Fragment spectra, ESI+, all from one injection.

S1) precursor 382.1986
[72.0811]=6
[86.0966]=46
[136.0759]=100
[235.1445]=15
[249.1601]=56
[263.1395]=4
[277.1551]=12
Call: C18H28N3O6+; most likely C18H27N3O6 as [M+H]+. No structure assigned. Class: Polypeptides. Confidence 0.98. tR 1.2 min.
Candidates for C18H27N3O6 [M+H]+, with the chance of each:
Leu-Tyr-Ser, CC(C)CC(N)C(=O)NC(Cc1ccc(O)cc1)C(=O)NC(CO)C(=O)O 0.30
Ile-Tyr-Ser, CCC(C)C(N)C(=O)NC(Cc1ccc(O)cc1)C(=O)NC(CO)C(=O)O 0.04
other 0.66
Peak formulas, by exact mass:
72.0811 C4H10N+
86.0966 C5H12N+
136.0759 C8H10NO+
235.1445 C13H19N2O2+
249.1601 C14H21N2O2+
263.1395 C14H19N2O3+
277.1551 C15H21N2O3+

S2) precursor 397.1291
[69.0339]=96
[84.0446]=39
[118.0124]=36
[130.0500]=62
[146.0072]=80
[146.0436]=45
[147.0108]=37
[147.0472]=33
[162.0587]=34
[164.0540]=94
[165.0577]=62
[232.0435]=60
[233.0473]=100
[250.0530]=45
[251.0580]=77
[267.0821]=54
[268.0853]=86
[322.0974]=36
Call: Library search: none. No formula scored well. Neutral losses: C2H5NO2 to 322.0974, C5H7NO3 to 268.0853. By mass alone: 130.0500 C5H8NO3+, 84.0446 C4H6NO+, 69.0339 C4H5O+. tR 1.3 min.

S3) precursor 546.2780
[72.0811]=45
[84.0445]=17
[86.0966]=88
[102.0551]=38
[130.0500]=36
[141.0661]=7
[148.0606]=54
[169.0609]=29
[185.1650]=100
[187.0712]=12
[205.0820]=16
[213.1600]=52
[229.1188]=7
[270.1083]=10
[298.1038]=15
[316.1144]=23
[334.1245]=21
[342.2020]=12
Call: C23H40N5O10+; most likely C23H39N5O10 as [M+H]+. No structure assigned. Confidence 0.71. tR 1.3 min.
Candidates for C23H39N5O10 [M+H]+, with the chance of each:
CCC(C)C(NC(=O)C(CCC(=O)O)NC(=O)CN)C(=O)NC(CC(=O)O)C(=O)NC(CC(C)C)C(=O)O 0.05
CCC(C)C(NC(=O)C(N)C(C)C)C(=O)NC(CCC(=O)O)C(=O)NC(C)C(=O)NC(CC(=O)O)C(=O)O (in silico) 0.04
CCC(C)C(NC(=O)C(N)C(C)C)C(=O)NC(CC(=O)O)C(=O)NC(CCC(=O)O)C(=O)NC(C)C(=O)O (in silico) 0.03
other 0.88
Peak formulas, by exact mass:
72.0811 C4H10N+
84.0445 C4H6NO+
86.0966 C5H12N+
102.0551 C4H8NO2+
130.0500 C5H8NO3+
141.0661 C6H9N2O2+
148.0606 C5H10NO4+
169.0609 C7H9N2O3+
185.1650 C10H21N2O+
187.0712 C7H11N2O4+
205.0820 C7H13N2O5+
213.1600 C11H21N2O2+
229.1188 C10H17N2O4+
270.1083 C11H16N3O5+
298.1038 C12H16N3O6+
316.1144 C12H18N3O7+
334.1245 C12H20N3O8+
342.2020 C16H28N3O5+

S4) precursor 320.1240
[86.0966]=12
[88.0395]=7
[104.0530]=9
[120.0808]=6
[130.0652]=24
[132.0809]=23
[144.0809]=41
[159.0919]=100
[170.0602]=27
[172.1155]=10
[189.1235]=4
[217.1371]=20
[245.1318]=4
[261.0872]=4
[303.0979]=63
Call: [M+H]+ of C15H17N3O5; a weak lead is Tryptophyl-Aspartate, NC(Cc1c[nH]c2ccccc12)C(=O)NC(CC(=O)O)C(=O)O or something close to it. Class: Carboxylic acids and derivatives. Confidence 0.70. tR 1.3 min.
Candidates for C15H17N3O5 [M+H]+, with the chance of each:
Tryptophyl-Aspartate, NC(Cc1c[nH]c2ccccc12)C(=O)NC(CC(=O)O)C(=O)O 0.70
other 0.30
Peak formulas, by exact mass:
86.0966 C5H12N+
88.0395 C3H6NO2+
120.0808 C8H10N+
130.0652 C9H8N+
132.0809 C9H10N+
144.0809 C10H10N+
159.0919 C10H11N2+
170.0602 C11H8NO+
261.0872 C13H13N2O4+ (loss of C2H5NO)
303.0979 C15H15N2O5+ (loss of NH3)

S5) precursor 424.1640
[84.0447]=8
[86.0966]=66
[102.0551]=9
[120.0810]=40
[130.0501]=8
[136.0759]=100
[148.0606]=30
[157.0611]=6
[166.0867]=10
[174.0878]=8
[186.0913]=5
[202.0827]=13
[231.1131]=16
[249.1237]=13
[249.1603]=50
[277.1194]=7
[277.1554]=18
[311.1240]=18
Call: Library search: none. Ranked ion formulas (unconfirmed): C20H27ClN3O5+, score 0.32. By mass alone: 174.0878 C6H12N3O3+, 166.0867 C9H12NO2+, 157.0611 C6H9N2O3+, 148.0606 C5H10NO4+, 136.0759 C8H10NO+, 130.0501 C5H8NO3+, 120.0810 C8H10N+, 102.0551 C4H8NO2+, 86.0966 C5H12N+, 84.0447 C4H6NO+. tR 1.4 min.

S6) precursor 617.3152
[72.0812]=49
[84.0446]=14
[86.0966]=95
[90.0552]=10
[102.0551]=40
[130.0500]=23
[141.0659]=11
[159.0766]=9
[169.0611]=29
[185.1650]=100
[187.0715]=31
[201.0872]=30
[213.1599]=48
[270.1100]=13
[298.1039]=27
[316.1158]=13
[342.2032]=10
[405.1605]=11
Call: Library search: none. Ranked ion formulas (unconfirmed): C26H45N6O11+, score 0.64. Top candidate: [M+H]+ of C26H44N6O11. Assuming C26H45N6O11+: fragments: 342.2032 C16H28N3O5+, 298.1039 C12H16N3O6+, 213.1599 C11H21N2O2+, 201.0872 C8H13N2O4+, 187.0715 C7H11N2O4+, 185.1650 C10H21N2O+, 169.0611 C7H9N2O3+, 159.0766 C6H11N2O3+, 141.0659 C6H9N2O2+, 130.0500 C5H8NO3+, 102.0551 C4H8NO2+, 90.0552 C3H8NO2+, 86.0966 C5H12N+, 84.0446 C4H6NO+, 72.0812 C4H10N+. tR 1.5 min.

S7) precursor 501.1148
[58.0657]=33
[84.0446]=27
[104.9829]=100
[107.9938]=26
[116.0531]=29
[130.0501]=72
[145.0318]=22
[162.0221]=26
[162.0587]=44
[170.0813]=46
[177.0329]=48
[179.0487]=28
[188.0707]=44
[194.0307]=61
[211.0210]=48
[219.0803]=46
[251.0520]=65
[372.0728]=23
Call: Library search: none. No formula scored well. Neutral losses: C5H7NO3 to 372.0728. By mass alone: 170.0813 C8H12NO3+, 130.0501 C5H8NO3+, 84.0446 C4H6NO+, 58.0657 C3H8N+. tR 1.5 min.

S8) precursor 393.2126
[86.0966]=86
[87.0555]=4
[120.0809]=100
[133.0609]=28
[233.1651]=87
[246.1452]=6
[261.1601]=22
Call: [M+H]+ of C19H28N4O5; a weak lead is Leu-Phe-Asn, CC(C)CC(N)C(=O)NC(Cc1ccccc1)C(=O)NC(CC(N)=O)C(=O)O or something close to it. Class: Polypeptides. Confidence 0.52. tR 1.6 min.
Candidates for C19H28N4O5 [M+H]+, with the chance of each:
Leu-Phe-Asn, CC(C)CC(N)C(=O)NC(Cc1ccccc1)C(=O)NC(CC(N)=O)C(=O)O 0.08
Ile-Phe-Asn, CCC(C)C(N)C(=O)NC(Cc1ccccc1)C(=O)NC(CC(N)=O)C(=O)O 0.04
other 0.88
Peak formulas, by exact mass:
86.0966 C5H12N+
87.0555 C3H7N2O+
120.0809 C8H10N+
133.0609 C4H9N2O3+
233.1651 C14H21N2O+
246.1452 C10H20N3O4+
261.1601 C15H21N2O2+

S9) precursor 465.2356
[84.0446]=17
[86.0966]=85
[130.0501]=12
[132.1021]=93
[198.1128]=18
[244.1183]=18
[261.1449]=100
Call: Ion formula probably C22H33N4O7+. Confidence 0.53. tR 1.6 min.
Peak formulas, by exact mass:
84.0446 C4H6NO+
86.0966 C5H12N+
130.0501 C5H8NO3+
132.1021 C6H14NO2+
198.1128 C10H16NO3+
244.1183 C11H18NO5+
261.1449 C11H21N2O5+

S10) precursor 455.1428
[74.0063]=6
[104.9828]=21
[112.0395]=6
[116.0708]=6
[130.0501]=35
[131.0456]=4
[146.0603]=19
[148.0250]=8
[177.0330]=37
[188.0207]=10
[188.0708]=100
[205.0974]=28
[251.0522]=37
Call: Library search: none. Ranked ion formulas (unconfirmed): C19H27N4O5S2+, score 0.43. By mass alone: 130.0501 C5H8NO3+, 116.0708 C5H10NO2+, 112.0395 C5H6NO2+. tR 1.6 min.

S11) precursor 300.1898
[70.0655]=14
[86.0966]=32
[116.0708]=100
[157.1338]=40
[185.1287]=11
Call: Ion formula probably C12H27N3NaO4+. This ion alone may not settle the call. Confidence 0.85. tR 1.6 min.
Peak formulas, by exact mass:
70.0655 C4H8N+
86.0966 C5H12N+
116.0708 C5H10NO2+
157.1338 C8H17N2O+
185.1287 C9H17N2O2+

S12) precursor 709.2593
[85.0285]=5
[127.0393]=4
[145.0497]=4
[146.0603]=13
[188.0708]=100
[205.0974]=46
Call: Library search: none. Ranked ion formulas (unconfirmed): C34H42N2NaO13+, score 0.34. tR 1.7 min.

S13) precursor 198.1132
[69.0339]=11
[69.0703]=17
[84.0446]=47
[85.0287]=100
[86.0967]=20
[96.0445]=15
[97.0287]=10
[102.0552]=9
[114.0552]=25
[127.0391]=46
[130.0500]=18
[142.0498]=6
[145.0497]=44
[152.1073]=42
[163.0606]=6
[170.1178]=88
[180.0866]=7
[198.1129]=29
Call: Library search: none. Ranked ion formulas (unconfirmed): C10H16NO3+, score 0.78. Top candidate: [M+H]+ of C10H15NO3. Assuming C10H16NO3+: fragments: 170.1178 C9H16NO2+, 152.1073 C9H14NO+, 142.0498 C6H8NO3+, 130.0500 C5H8NO3+, 127.0391 C6H7O3+, 114.0552 C5H8NO2+, 102.0552 C4H8NO2+, 97.0287 C5H5O2+, 96.0445 C5H6NO+, 86.0967 C5H12N+, 85.0287 C4H5O2+, 84.0446 C4H6NO+, 69.0703 C5H9+, 69.0339 C4H5O+. Neutral losses: CO to 170.1178, CH2O2 to 152.1073, C5H8 to 130.0500, C5H7NO3 to 69.0703. tR 1.7 min.

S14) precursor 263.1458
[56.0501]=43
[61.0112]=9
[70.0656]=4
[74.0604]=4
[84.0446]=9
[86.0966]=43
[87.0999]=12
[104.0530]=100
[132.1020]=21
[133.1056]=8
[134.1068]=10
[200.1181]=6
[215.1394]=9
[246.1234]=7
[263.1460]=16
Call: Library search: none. No formula scored well. By mass alone: 56.0501 C3H6N+. tR 1.7 min.

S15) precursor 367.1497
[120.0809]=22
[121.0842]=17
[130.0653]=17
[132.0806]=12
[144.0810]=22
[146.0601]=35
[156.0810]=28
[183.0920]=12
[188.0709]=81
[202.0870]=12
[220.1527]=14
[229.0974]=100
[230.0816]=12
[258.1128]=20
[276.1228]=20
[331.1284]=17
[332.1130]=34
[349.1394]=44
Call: Likely 1-beta-D-Glucopyranosyl-L-tryptophan, NC(Cc1cn(C2OC(CO)C(O)C(O)C2O)c2ccccc12)C(=O)O or a close isomer (C17H22N2O7, [M+H]+). Confidence 0.85. tR 1.7 min.
Candidates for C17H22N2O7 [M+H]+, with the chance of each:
Tryptophan 2-C-mannoside, NC(Cc1c(C2OC(CO)C(O)C(O)C2O)[nH]c2ccccc12)C(=O)O 0.30
1-beta-D-Glucopyranosyl-L-tryptophan, NC(Cc1cn(C2OC(CO)C(O)C(O)C2O)c2ccccc12)C(=O)O 0.22
O=C(O)C1Cc2c([nH]c3ccccc23)C(C(O)C(O)C(O)C(O)CO)N1 0.03
other 0.45
Peak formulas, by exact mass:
120.0809 C8H10N+
130.0653 C9H8N+
132.0806 C9H10N+
144.0810 C10H10N+
146.0601 C9H8NO+
156.0810 C11H10N+
183.0920 C12H11N2+
188.0709 C11H10NO2+
202.0870 C12H12NO2+
229.0974 C13H13N2O2+
230.0816 C13H12NO3+
258.1128 C15H16NO3+
276.1228 C15H18NO4+ (loss of C2H5NO3)
331.1284 C17H19N2O5+ (loss of 2 H2O)
332.1130 C17H18NO6+ (loss of H2O + NH3)
349.1394 C17H21N2O6+ (loss of H2O)

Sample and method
Acquired on: Q Exactive
Extract: methanol-water 1:1
Material: Onions
Method: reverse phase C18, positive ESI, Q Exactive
Data set: Burger ingredients common human diet
Repository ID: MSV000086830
